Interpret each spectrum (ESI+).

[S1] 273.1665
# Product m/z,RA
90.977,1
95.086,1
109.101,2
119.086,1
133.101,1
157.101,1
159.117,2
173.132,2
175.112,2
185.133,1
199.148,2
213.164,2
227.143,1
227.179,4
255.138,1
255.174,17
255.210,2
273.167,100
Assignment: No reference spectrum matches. Formula: undetermined. Low-mass fragments fit 173.132 C13H17+, 159.117 C12H15+, 157.101 C12H13+, 133.101 C10H13+, 119.086 C9H11+, 109.101 C8H13+, 95.086 C7H11+. Observed at 19.0 min.

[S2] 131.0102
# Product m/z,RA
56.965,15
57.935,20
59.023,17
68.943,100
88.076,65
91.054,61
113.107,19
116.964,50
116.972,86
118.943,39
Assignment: Likely inorganic or metal-containing ion. (p = 0.80). Observed at 19.0 min.

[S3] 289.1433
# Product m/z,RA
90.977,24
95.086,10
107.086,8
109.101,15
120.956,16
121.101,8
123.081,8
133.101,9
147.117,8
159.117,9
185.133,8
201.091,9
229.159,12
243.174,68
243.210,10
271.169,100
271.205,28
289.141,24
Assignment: Best ion formula, uncertain: C15H22NaO4+. This ion alone may not settle the call. Observed at 18.7 min.

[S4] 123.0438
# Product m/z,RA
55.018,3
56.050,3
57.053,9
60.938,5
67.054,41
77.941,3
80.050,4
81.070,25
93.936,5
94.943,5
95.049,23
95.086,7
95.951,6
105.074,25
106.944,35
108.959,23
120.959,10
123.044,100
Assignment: The ion is C7H7O2+. Observed at 18.8 min.

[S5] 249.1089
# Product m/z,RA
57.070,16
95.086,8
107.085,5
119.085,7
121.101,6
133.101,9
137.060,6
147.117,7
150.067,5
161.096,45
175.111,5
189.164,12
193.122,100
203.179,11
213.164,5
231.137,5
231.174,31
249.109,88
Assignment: Best ion formula, uncertain: C12H18NaO4+. This ion alone may not settle the call. (p = 0.72). Observed at 18.8 min.
Peak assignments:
- 57.070 = C4H9+
- 95.086 = C7H11+
- 107.085 = C8H11+
- 119.085 = C9H11+
- 121.101 = C9H13+
- 133.101 = C10H13+
- 137.060 = C8H9O2+
- 147.117 = C11H15+
- 161.096 = C11H13O+ (loss of CH5NaO3)
- 175.111 = C12H15O+ (loss of H3NaO3)
- 249.109 = C12H18NaO4+ (precursor)

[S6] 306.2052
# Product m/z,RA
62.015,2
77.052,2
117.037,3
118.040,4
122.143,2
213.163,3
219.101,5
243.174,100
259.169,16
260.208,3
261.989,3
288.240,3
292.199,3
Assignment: Ion C18H28NO3+, likely [M+NH4]+ of C18H24O3; structure open. (p = 0.74). Observed at 18.8 min.
Peak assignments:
- 219.101 = C13H15O3+ (loss of C5H13N)
- 243.174 = C17H23O+ (loss of CH5NO2)
- 259.169 = C17H23O2+ (loss of CH5NO)

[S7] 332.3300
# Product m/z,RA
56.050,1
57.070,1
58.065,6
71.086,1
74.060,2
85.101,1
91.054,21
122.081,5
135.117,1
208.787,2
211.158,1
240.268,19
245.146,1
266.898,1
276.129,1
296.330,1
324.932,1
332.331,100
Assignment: [M]+ of C23H42N; probably Benzyl-dimethyl-tetradecylammonium, CCCCCCCCCCCCCC[N+](C)(C)Cc1ccccc1 or a near isomer. (p = 0.82). Observed at 18.8 min.
Peak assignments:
- 56.050 = C3H6N+
- 57.070 = C4H9+
- 58.065 = C3H8N+
- 71.086 = C5H11+
- 85.101 = C6H13+
- 91.054 = C7H7+
- 135.117 = C10H15+
- 240.268 = C16H34N+ (loss of C7H8)
- 332.331 = C23H42N+ (precursor)
Ranked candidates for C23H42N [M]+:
- Benzyl-dimethyl-tetradecylammonium, CCCCCCCCCCCCCC[N+](C)(C)Cc1ccccc1: 82%
- something else: 18%

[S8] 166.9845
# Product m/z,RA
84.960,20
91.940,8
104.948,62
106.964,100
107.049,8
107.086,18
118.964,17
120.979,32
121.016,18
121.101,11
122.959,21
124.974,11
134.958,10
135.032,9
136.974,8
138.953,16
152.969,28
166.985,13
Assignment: Likely inorganic or metal-containing ion. (p = 0.80). Observed at 18.9 min.

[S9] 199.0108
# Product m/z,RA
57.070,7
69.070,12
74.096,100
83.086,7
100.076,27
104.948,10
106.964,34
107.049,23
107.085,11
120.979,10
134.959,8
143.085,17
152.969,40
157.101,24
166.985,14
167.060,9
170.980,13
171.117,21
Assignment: Probably not a sample metabolite as such: nickel adduct ion, NiC4H13O5+. (p = 0.73). Observed at 18.7 min.

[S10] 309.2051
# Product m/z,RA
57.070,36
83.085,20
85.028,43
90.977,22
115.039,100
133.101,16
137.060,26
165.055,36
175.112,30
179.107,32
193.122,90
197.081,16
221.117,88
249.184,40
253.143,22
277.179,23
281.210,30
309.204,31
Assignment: Ion C18H29O4+, likely [M+H]+ of C18H28O4; structure open. (p = 0.78). Observed at 19.0 min.
Peak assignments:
- 57.070 = C4H9+
- 83.085 = C6H11+
- 85.028 = C4H5O2+
- 115.039 = C5H7O3+
- 133.101 = C10H13+
- 137.060 = C8H9O2+
- 165.055 = C9H9O3+
- 175.112 = C12H15O+
- 179.107 = C11H15O2+
- 193.122 = C12H17O2+
- 197.081 = C10H13O4+
- 221.117 = C13H17O3+ (loss of C5H12O)
- 249.184 = C16H25O2+ (loss of C2H4O2)
- 253.143 = C14H21O4+ (loss of C4H8)
- 277.179 = C17H25O3+ (loss of CH4O)
- 281.210 = C17H29O3+ (loss of CO)
- 309.204 = C18H29O4+ (precursor)

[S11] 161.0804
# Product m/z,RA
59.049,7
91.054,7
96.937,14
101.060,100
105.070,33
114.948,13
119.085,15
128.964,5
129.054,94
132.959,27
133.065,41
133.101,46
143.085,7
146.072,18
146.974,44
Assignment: Ion C7H13O4+, likely [M+H]+ of C7H12O4; structure open. Observed at 18.9 min.

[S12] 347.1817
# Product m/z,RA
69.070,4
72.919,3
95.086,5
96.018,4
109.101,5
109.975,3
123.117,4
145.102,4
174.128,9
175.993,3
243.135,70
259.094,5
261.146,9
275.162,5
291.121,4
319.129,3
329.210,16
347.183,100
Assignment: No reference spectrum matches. Tentative formulas, best first: C15H27N2O7+ (67% of fragment height). Low-mass fragments fit 174.128 C12H16N+, 145.102 C11H13+, 123.117 C9H15+, 109.101 C8H13+, 96.018 C3H2N3O+, 95.086 C7H11+, 69.070 C5H9+. Observed at 18.9 min.

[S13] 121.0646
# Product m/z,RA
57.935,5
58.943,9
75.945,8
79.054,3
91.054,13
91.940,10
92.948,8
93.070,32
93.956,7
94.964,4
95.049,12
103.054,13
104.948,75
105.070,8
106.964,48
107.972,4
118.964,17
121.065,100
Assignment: Best ion formula, uncertain: C8H9O+. Observed at 18.7 min.

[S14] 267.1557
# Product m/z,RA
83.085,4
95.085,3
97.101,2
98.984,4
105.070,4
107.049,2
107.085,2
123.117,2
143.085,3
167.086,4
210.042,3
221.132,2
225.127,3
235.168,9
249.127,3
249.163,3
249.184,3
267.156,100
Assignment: Ion C13H24NaO4+, likely [M+Na]+ of C13H24O4; structure open. This ion alone may not settle the call. (p = 0.72). Observed at 18.8 min.
Peak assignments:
- 83.085 = C6H11+
- 95.085 = C7H11+
- 97.101 = C7H13+
- 105.070 = C8H9+
- 107.049 = C7H7O+
- 107.085 = C8H11+
- 123.117 = C9H15+
- 143.085 = C11H11+
- 267.156 = C13H24NaO4+ (precursor)

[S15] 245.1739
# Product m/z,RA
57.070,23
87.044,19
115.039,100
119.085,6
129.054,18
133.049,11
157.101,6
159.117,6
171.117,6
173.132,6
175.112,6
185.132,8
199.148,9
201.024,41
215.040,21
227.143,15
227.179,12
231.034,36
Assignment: Ion C13H25O4+, likely [M+H]+ of C13H24O4; structure open. This scan alone may not settle the call. (p = 0.75). Observed at 18.8 min.
Peak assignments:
- 57.070 = C4H9+
- 87.044 = C4H7O2+
- 115.039 = C5H7O3+
- 119.085 = C9H11+
- 129.054 = C6H9O3+
- 133.049 = C5H9O4+
- 157.101 = C12H13+ (loss of CH12O4)
- 159.117 = C12H15+ (loss of CH10O4)
- 173.132 = C13H17+ (loss of H8O4)
- 175.112 = C12H15O+ (loss of CH10O3)

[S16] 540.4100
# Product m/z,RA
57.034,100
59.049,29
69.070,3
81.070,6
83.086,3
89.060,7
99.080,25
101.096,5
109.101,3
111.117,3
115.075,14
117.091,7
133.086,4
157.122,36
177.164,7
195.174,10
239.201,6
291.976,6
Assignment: Ion C27H58NO9+, likely [M+NH4]+ of C27H54O9; structure open. (p = 0.86). Observed at 19.0 min.
Peak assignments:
- 57.034 = C3H5O+
- 59.049 = C3H7O+
- 81.070 = C6H9+
- 89.060 = C4H9O2+
- 99.080 = C6H11O+
- 101.096 = C6H13O+
- 115.075 = C6H11O2+
- 117.091 = C6H13O2+
- 157.122 = C9H17O2+
- 177.164 = C13H21+
- 195.174 = C13H23O+
- 239.201 = C15H27O2+
Ranked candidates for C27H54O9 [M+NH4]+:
- C=CCOCC(C)OCC(C)OCC(C)OCC(C)OCC(C)OCC(C)OCC(C)OCC(C)O (in silico): 19%
- C=CCOC(C)COC(C)COC(C)COC(C)COC(C)COC(C)COC(C)COC(C)CO (in silico): 3%
- something else: 78%

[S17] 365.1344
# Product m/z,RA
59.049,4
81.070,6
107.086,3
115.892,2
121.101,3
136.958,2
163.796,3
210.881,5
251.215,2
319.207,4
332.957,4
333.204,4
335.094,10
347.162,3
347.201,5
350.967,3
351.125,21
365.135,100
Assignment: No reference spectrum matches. Formula: undetermined. Low-mass fragments fit 121.101 C9H13+, 107.086 C8H11+, 81.070 C6H9+, 59.049 C3H7O+. Observed at 18.8 min.

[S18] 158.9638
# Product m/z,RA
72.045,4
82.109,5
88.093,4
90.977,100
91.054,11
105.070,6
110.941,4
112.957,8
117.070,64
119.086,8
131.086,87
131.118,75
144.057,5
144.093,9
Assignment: Likely inorganic or metal-containing ion. This scan alone may not settle the call. (p = 0.77). Observed at 19.0 min.

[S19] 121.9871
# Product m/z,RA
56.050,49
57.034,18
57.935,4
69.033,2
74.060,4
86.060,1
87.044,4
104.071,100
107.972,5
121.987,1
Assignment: Likely inorganic or metal-containing ion. This scan alone may not settle the call. (p = 0.65). Observed at 18.9 min.

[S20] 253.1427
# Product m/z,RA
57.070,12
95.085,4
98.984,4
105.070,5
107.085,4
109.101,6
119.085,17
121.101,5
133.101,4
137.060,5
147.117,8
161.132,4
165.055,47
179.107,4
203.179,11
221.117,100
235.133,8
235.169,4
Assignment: Ion C14H21O4+, likely [M+H]+ of C14H20O4; structure open. (p = 0.83). Observed at 18.7 min.
Peak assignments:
- 57.070 = C4H9+
- 95.085 = C7H11+
- 105.070 = C8H9+
- 109.101 = C8H13+
- 119.085 = C9H11+
- 121.101 = C9H13+
- 133.101 = C10H13+
- 137.060 = C8H9O2+
- 147.117 = C11H15+
- 165.055 = C9H9O3+ (loss of C5H12O)
- 179.107 = C11H15O2+ (loss of C3H6O2)
- 221.117 = C13H17O3+ (loss of CH4O)
- 235.133 = C14H19O3+ (loss of H2O)

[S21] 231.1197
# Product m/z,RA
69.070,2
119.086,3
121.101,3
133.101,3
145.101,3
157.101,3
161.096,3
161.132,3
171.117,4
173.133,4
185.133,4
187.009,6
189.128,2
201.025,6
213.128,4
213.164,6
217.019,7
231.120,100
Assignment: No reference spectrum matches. Formula: undetermined. Low-mass fragments fit 173.133 C13H17+, 171.117 C13H15+, 157.101 C12H13+, 145.101 C11H13+, 133.101 C10H13+, 121.101 C9H13+, 119.086 C9H11+, 69.070 C5H9+. Observed at 18.8 min.

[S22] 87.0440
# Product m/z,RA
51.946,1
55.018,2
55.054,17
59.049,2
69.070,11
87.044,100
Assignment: The ion is C4H7O2+. This scan alone may not settle the call. Observed at 18.9 min.

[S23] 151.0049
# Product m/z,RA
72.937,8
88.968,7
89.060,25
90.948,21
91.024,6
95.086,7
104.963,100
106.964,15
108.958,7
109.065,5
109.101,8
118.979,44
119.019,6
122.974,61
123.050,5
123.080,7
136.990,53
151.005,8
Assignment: Likely inorganic or metal-containing ion. (p = 0.80). Observed at 19.0 min.

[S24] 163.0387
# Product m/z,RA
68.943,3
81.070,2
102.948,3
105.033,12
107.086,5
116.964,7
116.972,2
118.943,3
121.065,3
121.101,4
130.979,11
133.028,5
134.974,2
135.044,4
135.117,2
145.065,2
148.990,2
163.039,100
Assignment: Best ion formula, uncertain: C9H7O3+. Observed at 18.7 min.

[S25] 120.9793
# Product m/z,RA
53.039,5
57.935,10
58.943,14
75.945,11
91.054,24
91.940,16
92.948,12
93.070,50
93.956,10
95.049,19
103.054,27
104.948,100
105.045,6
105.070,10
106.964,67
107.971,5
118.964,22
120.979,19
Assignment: Probably not a sample metabolite as such: nickel adduct ion, NiC2H7O2+. (p = 0.88). Observed at 18.8 min.

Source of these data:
MS platform: Q Exactive HF
Sample: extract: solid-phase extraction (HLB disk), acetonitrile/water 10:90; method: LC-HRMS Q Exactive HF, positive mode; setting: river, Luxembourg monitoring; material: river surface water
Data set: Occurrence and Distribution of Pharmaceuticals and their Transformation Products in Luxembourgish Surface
